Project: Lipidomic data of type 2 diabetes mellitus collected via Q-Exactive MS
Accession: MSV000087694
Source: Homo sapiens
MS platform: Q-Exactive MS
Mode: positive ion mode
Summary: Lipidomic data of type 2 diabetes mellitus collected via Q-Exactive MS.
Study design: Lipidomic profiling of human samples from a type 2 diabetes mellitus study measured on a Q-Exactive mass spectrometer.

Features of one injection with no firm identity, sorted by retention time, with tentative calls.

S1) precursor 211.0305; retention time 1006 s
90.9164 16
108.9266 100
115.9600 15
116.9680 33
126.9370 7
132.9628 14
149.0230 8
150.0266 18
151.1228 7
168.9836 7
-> Reads as inorganic or metal-containing ion. (p = 0.80)

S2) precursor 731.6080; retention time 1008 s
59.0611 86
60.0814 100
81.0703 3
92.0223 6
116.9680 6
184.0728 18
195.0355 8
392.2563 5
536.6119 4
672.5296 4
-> Ion formula probably C41H84N2O6P+. (p = 0.75).
Fragment ions: 392.2563 = C19H39NO5P+; 184.0728 = C5H15NO4P+; 60.0814 = C3H10N+; 59.0611 = C2H7N2+

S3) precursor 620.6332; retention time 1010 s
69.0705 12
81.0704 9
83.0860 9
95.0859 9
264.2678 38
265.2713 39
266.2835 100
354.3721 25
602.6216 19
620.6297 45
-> Composition C41H82NO2+; not identified further.

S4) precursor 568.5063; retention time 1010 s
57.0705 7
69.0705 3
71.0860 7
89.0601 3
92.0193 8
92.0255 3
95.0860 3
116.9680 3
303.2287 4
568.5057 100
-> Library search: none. No confident formula. By mass alone: 95.0860 C7H11+, 89.0601 C4H9O2+, 71.0860 C5H11+, 69.0705 C5H9+, 57.0705 C4H9+.

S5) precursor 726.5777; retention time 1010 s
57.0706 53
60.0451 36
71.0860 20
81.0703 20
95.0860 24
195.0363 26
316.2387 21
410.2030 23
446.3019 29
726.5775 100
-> Ion formula probably C47H77NNaO3+. Another ion of the same compound would help confirm this. (p = 0.52).
Fragment ions: 726.5775 = C47H77NNaO3+ precursor; 95.0860 = C7H11+; 81.0703 = C6H9+; 71.0860 = C5H11+; 60.0451 = C2H6NO+; 57.0706 = C4H9+

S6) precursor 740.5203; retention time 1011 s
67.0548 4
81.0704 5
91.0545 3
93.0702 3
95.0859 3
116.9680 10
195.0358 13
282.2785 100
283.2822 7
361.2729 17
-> Composition C41H75NO8P+; not identified further.

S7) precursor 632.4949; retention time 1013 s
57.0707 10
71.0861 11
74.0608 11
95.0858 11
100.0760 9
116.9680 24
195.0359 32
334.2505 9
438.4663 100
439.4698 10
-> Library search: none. No confident formula. By mass alone: 100.0760 C5H10NO+, 95.0858 C7H11+, 71.0861 C5H11+.

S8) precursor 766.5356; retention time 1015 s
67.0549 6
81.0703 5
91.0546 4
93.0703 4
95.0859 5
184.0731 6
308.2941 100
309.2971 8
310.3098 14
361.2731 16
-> Composition C43H77NO8P+; not identified further.

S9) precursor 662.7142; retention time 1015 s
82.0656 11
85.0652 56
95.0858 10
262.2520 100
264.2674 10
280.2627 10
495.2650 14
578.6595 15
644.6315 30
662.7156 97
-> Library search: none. No confident formula. By mass alone: 95.0858 C7H11+, 85.0652 C5H9O+, 82.0656 C5H8N+.

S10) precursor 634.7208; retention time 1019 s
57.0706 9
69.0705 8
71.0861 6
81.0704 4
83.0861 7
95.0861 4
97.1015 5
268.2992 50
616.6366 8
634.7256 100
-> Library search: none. No confident formula. By mass alone: 97.1015 C7H13+, 95.0861 C7H11+, 83.0861 C6H11+, 81.0704 C6H9+, 71.0861 C5H11+, 69.0705 C5H9+.

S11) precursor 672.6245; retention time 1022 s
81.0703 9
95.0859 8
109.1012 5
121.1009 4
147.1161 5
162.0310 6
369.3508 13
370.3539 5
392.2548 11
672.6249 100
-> Ion formula probably C42H83NNaO3+. Another ion of the same compound would help confirm this. (p = 0.56).
Fragment ions: 672.6249 = C42H83NNaO3+ precursor; 121.1009 = C9H13+; 109.1012 = C8H13+; 95.0859 = C7H11+; 81.0703 = C6H9+

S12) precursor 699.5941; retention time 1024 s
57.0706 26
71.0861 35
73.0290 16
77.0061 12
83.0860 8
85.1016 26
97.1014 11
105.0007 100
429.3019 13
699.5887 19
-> Likely formula C42H82O5S ([M+H]+, ion C42H83O5S+). Likely class: Carboxylic acids and derivatives. (p = 0.88).
Ranked candidates for C42H82O5S [M+H]+: octadecyl 3-(3-octadecoxy-3-oxopropyl)sulfinylpropanoate, CCCCCCCCCCCCCCCCCCOC(=O)CCS(=O)CCC(=O)OCCCCCCCCCCCCCCCCCC, p=0.30; CC(C)CCCCCCCCCCCCCCCOC(=O)CC[S+]([O-])CCC(=O)OCCCCCCCCCCCCCCCC(C)C (in silico), p=0.03; other, p=0.67
Fragment ions: 699.5887 = C42H83O5S+ precursor; 105.0007 = C3H5O2S+; 97.1014 = C7H13+; 85.1016 = C6H13+; 83.0860 = C6H11+; 77.0061 = C2H5OS+; 73.0290 = C3H5O2+; 71.0861 = C5H11+; 57.0706 = C4H9+

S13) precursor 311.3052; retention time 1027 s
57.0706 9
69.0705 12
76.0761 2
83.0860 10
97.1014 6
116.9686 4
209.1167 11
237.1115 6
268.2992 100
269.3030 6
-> Composition C19H39N2O+; not identified further.

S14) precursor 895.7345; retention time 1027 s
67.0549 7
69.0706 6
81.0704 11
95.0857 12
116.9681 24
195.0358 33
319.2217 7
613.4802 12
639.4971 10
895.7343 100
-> Composition C55H100NaO7+; not identified further. Likely class: Glycerolipids. (p = 0.96).
Fragment ions: 895.7343 = C55H100NaO7+ precursor; 639.4971 = C39H68NaO5+; 613.4802 = C37H66NaO5+; 95.0857 = C7H11+; 81.0704 = C6H9+; 69.0706 = C5H9+; 67.0549 = C5H7+

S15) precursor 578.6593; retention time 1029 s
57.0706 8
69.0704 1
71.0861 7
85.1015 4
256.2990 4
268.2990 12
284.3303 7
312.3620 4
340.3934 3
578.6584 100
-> Ion formula probably C40H84N+.

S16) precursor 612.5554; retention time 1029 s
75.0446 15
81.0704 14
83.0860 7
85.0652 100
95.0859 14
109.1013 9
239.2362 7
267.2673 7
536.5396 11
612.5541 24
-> Ion formula probably C37H74NO5+.
Fragment ions: 612.5541 = C37H74NO5+ precursor; 536.5396 = C35H70NO2+ (C2H4O3 lost); 109.1013 = C8H13+; 95.0859 = C7H11+; 85.0652 = C5H9O+; 83.0860 = C6H11+; 81.0704 = C6H9+; 75.0446 = C3H7O2+

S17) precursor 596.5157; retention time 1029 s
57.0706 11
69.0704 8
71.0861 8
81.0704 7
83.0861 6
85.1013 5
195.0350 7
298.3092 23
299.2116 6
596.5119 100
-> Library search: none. No confident formula. By mass alone: 85.1013 C6H13+, 83.0861 C6H11+, 81.0704 C6H9+, 71.0861 C5H11+, 69.0704 C5H9+.

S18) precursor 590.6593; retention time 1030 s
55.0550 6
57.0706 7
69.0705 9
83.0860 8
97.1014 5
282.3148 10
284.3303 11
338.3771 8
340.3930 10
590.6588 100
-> Likely formula C41H84N ([M]+, ion C41H84N+). (p = 0.73).
Ranked candidates for C41H84N [M]+: [(Z)-docos-13-enyl]-heptadecyl-dimethylazanium, CCCCCCCCC=CCCCCCCCCCCCC[N+](C)(C)CCCCCCCCCCCCCCCCC, p=0.21; other, p=0.79
Fragment ions: 590.6588 = C41H84N+ precursor; 97.1014 = C7H13+; 83.0860 = C6H11+; 69.0705 = C5H9+; 57.0706 = C4H9+; 55.0550 = C4H7+

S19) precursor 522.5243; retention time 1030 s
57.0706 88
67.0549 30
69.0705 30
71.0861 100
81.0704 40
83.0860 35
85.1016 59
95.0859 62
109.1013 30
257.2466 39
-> Likely formula C34H67NO2 ([M+H]+, ion C34H68NO2+). (p = 0.83).
Fragment ions: 109.1013 = C8H13+; 95.0859 = C7H11+; 85.1016 = C6H13+; 83.0860 = C6H11+; 81.0704 = C6H9+; 71.0861 = C5H11+; 69.0705 = C5H9+; 67.0549 = C5H7+; 57.0706 = C4H9+

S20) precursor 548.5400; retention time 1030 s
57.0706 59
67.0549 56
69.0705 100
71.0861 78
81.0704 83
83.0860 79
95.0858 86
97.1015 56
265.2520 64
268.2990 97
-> Ion formula probably C36H70NO2+. (p = 0.57).
Ranked candidates for C36H69NO2 [M+H]+: [[(Z)-octadec-9-enyl]amino] (Z)-octadec-9-enoate, CCCCCCCCC=CCCCCCCCCNOC(=O)CCCCCCCC=CCCCCCCCC, p=0.10; [(Z)-18-aminooctadec-9-enyl] (Z)-octadec-9-enoate, CCCCCCCCC=CCCCCCCCC(=O)OCCCCCCCCC=CCCCCCCCCN, p=0.05; other, p=0.85
Fragment ions: 97.1015 = C7H13+; 95.0858 = C7H11+; 83.0860 = C6H11+; 81.0704 = C6H9+; 71.0861 = C5H11+; 69.0705 = C5H9+; 67.0549 = C5H7+; 57.0706 = C4H9+

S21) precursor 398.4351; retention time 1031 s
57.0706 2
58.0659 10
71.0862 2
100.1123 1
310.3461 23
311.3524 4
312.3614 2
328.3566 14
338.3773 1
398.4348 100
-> Composition C26H56NO+; not identified further.

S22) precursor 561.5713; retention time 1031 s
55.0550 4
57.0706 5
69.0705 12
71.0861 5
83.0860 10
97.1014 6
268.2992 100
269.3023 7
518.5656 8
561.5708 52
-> Ion formula probably C37H73N2O+.

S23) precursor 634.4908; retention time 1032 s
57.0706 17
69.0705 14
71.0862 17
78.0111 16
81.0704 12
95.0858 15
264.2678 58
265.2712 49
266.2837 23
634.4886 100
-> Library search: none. No confident formula. By mass alone: 95.0858 C7H11+, 81.0704 C6H9+, 71.0862 C5H11+, 69.0705 C5H9+.

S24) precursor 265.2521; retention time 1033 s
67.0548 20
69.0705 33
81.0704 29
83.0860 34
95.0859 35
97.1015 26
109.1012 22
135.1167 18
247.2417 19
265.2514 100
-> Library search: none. Formula candidates: C18H33O+ (78% of fragment height). If C18H33O+: fragment formulas: 247.2417 C18H31+, 135.1167 C10H15+, 109.1012 C8H13+, 97.1015 C7H13+, 95.0859 C7H11+, 83.0860 C6H11+, 81.0704 C6H9+, 69.0705 C5H9+, 67.0548 C5H7+. Losses from the precursor: H2O to 247.2417.

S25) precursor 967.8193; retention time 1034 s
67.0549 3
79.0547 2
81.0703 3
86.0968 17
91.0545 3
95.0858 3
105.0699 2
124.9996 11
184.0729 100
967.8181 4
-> Ion formula probably C57H112N2O7P+. (p = 0.60).
Fragment ions: 967.8181 = C57H112N2O7P+ precursor; 184.0729 = C5H15NO4P+; 124.9996 = C2H6O4P+; 86.0968 = C5H12N+

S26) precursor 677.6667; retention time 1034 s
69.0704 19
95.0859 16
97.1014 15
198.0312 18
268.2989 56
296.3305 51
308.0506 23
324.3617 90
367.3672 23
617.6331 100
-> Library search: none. No confident formula. By mass alone: 97.1014 C7H13+, 95.0859 C7H11+, 69.0704 C5H9+.

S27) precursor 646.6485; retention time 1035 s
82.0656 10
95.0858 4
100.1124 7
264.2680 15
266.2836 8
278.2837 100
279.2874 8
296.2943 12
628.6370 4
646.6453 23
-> Composition C43H84NO2+; not identified further.

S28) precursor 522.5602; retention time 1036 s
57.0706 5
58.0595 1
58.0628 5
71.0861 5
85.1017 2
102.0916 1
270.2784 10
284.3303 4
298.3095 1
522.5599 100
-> Likely formula C35H71NO ([M+H]+, ion C35H72NO+).

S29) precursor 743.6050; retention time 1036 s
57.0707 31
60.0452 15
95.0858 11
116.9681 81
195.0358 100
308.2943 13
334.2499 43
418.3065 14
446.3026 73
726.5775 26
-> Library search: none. No confident formula. By mass alone: 95.0858 C7H11+.

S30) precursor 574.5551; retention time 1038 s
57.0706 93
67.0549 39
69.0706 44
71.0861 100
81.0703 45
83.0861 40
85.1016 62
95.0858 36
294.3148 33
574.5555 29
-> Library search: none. No confident formula. By mass alone: 95.0858 C7H11+, 85.1016 C6H13+, 83.0861 C6H11+, 81.0703 C6H9+, 71.0861 C5H11+, 67.0549 C5H7+.
